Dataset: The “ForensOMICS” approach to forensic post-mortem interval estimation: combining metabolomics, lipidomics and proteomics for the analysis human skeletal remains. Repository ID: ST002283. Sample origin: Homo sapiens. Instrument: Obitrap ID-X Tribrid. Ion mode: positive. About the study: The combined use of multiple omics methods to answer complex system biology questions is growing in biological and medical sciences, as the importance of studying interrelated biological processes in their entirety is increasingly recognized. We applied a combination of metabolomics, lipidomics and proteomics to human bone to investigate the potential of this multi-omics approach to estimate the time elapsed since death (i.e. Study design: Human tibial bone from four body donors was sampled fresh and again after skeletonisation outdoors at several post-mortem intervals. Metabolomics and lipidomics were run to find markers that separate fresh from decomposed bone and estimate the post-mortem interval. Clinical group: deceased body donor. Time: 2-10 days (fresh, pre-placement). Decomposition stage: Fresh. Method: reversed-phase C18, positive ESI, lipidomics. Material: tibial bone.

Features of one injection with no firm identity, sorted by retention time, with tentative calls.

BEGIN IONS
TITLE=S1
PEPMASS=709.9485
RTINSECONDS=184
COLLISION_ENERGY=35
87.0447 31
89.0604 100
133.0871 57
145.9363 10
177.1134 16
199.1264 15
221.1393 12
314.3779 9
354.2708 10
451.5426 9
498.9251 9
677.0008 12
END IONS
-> By mass alone: 89.0604 C4H9O2+, 87.0447 C4H7O2+. No formula scored well. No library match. The spectrum may be mixed.

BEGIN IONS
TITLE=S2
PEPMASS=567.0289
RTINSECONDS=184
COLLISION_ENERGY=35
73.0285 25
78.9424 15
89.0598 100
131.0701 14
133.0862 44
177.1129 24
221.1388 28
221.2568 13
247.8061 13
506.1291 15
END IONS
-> By mass alone: 89.0598 C4H9O2+, 73.0285 C3H5O2+. No formula scored well. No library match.

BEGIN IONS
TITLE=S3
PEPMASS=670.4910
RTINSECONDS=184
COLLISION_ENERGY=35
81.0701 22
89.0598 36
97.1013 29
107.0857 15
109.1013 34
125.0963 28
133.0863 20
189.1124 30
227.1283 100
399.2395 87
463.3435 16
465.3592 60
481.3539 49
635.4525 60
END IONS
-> Ion formula probably C37H68NO9+. The spectrum may be mixed.
Annotated peaks: 81.0701 = C6H9+; 97.1013 = C7H13+; 107.0857 = C8H11+; 109.1013 = C8H13+; 125.0963 = C8H13O+; 189.1124 = C9H17O4+; 227.1283 = C12H19O4+; 399.2395 = C21H35O7+; 463.3435 = C28H47O5+; 465.3592 = C28H49O5+; 481.3539 = C28H49O6+; 635.4525 = C37H63O8+ (loss of H2O + NH3)

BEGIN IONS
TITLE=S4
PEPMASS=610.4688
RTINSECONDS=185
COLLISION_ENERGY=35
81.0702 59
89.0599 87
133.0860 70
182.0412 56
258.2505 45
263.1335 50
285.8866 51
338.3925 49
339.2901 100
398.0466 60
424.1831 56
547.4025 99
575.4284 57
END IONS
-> Ion formula probably C32H66NO9+. The selected precursor is its M+2 isotope peak.

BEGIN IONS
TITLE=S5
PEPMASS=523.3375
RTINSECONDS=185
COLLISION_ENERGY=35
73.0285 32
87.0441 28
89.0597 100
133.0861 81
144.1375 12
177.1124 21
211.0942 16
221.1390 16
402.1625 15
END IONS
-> By mass alone: 89.0597 C4H9O2+, 87.0441 C4H7O2+, 73.0285 C3H5O2+. No formula scored well. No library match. The spectrum may be mixed.

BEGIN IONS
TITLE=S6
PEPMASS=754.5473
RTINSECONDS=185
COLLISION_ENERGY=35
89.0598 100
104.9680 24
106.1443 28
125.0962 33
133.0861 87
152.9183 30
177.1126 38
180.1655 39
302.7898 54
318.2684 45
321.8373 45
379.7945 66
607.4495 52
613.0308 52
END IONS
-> Ion formula probably C42H76NO10+. Some main peaks are unassigned, so the spectrum may be mixed.

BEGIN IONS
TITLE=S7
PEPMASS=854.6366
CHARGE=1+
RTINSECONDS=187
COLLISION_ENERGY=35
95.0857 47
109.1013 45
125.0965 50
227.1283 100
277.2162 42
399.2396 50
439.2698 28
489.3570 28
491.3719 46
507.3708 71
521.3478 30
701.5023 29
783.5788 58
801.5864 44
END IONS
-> By mass alone: 125.0965 C8H13O+, 109.1013 C8H13+, 95.0857 C7H11+. No formula scored well. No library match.

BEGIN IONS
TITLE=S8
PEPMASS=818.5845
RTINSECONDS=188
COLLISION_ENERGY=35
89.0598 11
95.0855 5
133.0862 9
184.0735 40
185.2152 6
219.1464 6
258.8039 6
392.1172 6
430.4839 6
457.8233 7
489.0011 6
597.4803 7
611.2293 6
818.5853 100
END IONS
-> Tentatively the lipid PC 36:3;O2 (C44H82NO10P, [M+H]+). The selected precursor is its M+2 isotope peak.

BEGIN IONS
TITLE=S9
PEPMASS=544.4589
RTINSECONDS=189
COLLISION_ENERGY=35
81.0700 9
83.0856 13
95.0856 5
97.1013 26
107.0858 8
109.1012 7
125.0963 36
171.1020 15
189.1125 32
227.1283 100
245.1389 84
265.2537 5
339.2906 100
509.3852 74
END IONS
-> Tentative formulas, best first: C31H62NO6+ 0.91. The first would be C31H58O6 as [M+NH4]+. Assuming C31H62NO6+: peaks explained: 339.2906 C21H39O3+, 265.2537 C18H33O+, 245.1389 C12H21O5+, 227.1283 C12H19O4+, 189.1125 C9H17O4+, 171.1020 C9H15O3+, 125.0963 C8H13O+, 109.1012 C8H13+, 107.0858 C8H11+, 97.1013 C7H13+, 95.0856 C7H11+, 83.0856 C6H11+, 81.0700 C6H9+. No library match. The spectrum may be mixed.

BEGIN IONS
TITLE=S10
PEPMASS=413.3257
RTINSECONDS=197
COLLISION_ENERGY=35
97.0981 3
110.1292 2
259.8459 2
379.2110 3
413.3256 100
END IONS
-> The ion is C22H46NaO5+. Another ion of the same compound would help confirm this.

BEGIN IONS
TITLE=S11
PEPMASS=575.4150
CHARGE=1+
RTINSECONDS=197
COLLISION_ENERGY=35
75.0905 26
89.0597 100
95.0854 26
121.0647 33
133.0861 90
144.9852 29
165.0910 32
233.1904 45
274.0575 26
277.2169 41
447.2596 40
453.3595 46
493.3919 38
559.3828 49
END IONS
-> By mass alone: 121.0647 C8H9O+, 95.0854 C7H11+, 89.0597 C4H9O2+. Tentative formulas, best first: C31H59O9+ 0.09. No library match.

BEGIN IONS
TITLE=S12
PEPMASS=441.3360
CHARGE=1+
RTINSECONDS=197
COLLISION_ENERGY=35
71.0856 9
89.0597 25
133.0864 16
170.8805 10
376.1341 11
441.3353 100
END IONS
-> Ion formula probably C29H45O3+. This scan alone may not settle the call.
Annotated peaks: 71.0856 = C5H11+; 441.3353 = precursor

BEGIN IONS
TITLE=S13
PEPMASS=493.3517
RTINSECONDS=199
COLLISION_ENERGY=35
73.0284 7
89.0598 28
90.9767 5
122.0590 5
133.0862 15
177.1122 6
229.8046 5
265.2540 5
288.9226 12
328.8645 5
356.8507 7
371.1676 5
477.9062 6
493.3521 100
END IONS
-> By mass alone: 89.0598 C4H9O2+, 73.0284 C3H5O2+. No formula scored well. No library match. The spectrum may be mixed.

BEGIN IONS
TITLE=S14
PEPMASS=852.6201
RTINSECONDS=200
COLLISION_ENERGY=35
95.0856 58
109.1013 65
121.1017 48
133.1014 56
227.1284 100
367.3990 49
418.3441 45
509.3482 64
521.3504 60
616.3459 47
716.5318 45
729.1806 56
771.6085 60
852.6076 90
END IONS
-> By mass alone: 121.1017 C9H13+, 109.1013 C8H13+, 95.0856 C7H11+. No formula scored well. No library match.

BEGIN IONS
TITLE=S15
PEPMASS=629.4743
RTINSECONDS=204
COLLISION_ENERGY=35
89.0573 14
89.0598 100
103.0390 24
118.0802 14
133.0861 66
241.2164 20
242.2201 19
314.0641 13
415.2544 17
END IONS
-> By mass alone: 103.0390 C4H7O3+, 89.0598 C4H9O2+. No formula scored well. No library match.
